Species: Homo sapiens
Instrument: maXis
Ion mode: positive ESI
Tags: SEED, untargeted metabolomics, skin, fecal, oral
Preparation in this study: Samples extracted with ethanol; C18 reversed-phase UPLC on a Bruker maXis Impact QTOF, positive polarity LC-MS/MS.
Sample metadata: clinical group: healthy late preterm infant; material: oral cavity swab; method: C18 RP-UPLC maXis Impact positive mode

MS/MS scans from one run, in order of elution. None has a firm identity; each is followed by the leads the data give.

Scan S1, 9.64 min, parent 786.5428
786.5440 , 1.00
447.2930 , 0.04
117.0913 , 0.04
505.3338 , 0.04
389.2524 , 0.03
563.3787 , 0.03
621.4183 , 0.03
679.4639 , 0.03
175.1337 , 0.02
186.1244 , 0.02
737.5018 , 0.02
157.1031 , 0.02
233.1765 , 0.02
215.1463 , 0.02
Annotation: Probably PC O-36:6, C44H78NO7P, as [M+Na]+. This ion alone may not settle the call.
Annotated peaks: 786.5440: precursor; 233.1765: C12H25O4+; 215.1463: C15H19O+; 186.1244: C11H17NNa+; 175.1337: C9H19O3+; 157.1031: C12H13+; 117.0913: C6H13O2+

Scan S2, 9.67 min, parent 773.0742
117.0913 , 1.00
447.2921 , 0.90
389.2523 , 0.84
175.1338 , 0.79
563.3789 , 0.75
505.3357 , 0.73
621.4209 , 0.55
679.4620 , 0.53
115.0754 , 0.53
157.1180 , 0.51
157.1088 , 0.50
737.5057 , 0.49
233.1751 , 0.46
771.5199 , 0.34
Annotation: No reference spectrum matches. No confident formula.

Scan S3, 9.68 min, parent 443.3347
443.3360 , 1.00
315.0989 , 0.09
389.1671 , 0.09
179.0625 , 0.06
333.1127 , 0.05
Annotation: Ion formula probably C30H44NaO+. This ion alone may not settle the call.
